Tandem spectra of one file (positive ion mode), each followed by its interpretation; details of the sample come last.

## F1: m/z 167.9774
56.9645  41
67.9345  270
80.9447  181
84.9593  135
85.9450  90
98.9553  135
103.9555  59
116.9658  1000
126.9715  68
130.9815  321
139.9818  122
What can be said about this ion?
Likely inorganic or metal-containing ion. Estimated probability 0.80. Eluted at 19.1 min.

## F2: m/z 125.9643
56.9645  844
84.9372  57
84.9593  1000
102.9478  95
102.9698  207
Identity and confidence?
Likely inorganic or metal-containing ion. Estimated probability 0.80. Eluted at 19.0 min.

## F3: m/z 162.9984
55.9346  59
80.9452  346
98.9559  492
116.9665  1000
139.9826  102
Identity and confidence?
Likely inorganic or metal-containing ion. Estimated probability 0.80. Eluted at 19.1 min.

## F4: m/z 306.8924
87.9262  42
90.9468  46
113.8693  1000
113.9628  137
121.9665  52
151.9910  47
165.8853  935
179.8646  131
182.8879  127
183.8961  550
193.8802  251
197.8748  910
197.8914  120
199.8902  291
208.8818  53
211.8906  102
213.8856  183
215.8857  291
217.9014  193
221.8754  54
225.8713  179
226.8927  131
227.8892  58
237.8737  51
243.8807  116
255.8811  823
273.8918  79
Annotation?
Likely inorganic or metal-containing ion. Estimated probability 0.80. Eluted at 18.8 min.

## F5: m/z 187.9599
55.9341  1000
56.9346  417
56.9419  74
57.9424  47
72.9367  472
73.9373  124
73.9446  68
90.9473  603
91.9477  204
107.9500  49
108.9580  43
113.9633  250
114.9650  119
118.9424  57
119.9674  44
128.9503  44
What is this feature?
Likely inorganic or metal-containing ion. Estimated probability 0.65. Eluted at 18.9 min.

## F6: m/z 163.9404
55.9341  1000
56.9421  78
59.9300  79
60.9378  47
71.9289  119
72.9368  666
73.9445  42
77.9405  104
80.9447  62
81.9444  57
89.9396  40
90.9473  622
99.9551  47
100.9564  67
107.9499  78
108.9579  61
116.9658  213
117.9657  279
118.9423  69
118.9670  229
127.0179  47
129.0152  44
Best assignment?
Likely inorganic or metal-containing ion. Estimated probability 0.80. Eluted at 19.0 min.

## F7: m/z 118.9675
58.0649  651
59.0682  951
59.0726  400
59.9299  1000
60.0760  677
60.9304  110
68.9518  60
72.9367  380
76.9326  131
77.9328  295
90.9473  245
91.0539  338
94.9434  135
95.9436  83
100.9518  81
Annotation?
No formula scored well. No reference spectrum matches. Eluted at 19.1 min.

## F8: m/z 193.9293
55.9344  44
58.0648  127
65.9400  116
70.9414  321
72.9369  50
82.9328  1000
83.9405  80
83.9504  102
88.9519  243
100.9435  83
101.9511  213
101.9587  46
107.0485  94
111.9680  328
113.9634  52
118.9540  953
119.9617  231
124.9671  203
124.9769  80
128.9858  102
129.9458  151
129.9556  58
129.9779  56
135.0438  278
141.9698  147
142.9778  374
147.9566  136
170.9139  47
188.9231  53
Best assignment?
Likely inorganic or metal-containing ion. Estimated probability 0.80. Eluted at 18.8 min.

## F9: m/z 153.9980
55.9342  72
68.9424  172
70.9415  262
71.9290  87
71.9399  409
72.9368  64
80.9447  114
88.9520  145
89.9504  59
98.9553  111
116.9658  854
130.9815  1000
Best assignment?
Likely inorganic or metal-containing ion. Estimated probability 0.80. Eluted at 18.9 min.

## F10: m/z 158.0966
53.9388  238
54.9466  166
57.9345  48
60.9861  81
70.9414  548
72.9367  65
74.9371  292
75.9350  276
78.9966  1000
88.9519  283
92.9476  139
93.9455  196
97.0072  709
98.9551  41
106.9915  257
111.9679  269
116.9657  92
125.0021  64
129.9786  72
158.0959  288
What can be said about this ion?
Ion formula probably C11H12N+. The call may need more than this one scan. Some main peaks are unassigned, so the spectrum may be mixed. Eluted at 18.9 min.

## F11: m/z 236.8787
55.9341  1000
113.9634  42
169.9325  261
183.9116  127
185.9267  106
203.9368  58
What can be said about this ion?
Likely inorganic or metal-containing ion. Estimated probability 0.80. Eluted at 19.0 min.

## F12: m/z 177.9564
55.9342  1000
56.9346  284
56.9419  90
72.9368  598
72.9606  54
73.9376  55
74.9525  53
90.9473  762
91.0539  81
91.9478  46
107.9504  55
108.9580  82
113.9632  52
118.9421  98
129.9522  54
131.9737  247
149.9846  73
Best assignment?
Likely inorganic or metal-containing ion. Estimated probability 0.80. Eluted at 19.1 min.

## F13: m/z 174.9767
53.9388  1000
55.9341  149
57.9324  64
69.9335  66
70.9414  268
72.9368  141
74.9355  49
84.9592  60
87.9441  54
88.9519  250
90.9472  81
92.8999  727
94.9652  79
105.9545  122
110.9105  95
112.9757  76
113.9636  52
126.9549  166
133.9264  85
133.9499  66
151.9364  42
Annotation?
Likely inorganic or metal-containing ion. Estimated probability 0.80. Eluted at 18.8 min.

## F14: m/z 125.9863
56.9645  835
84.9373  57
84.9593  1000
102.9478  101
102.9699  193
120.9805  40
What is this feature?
Probably not a sample metabolite as such: calcium adduct ion, CaC3H4NO2+. Estimated probability 0.65. Eluted at 19.0 min.

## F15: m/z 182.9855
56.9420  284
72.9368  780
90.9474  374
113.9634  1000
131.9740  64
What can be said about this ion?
Likely inorganic or metal-containing ion. Estimated probability 0.80. Eluted at 19.0 min.

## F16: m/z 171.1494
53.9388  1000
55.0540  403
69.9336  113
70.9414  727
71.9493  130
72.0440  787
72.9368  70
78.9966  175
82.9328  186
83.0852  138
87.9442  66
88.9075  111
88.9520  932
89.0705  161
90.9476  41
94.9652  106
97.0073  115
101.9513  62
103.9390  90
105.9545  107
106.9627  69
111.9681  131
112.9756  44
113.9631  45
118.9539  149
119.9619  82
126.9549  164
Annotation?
Ion formula probably C9H19N2O+. The call may need more than this one scan. Some main peaks are unassigned, so the spectrum may be mixed. Eluted at 18.9 min.

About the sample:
Source: Piper arboreum
Sample: method: Orbitrap ID-X, LC-MS/MS
Study: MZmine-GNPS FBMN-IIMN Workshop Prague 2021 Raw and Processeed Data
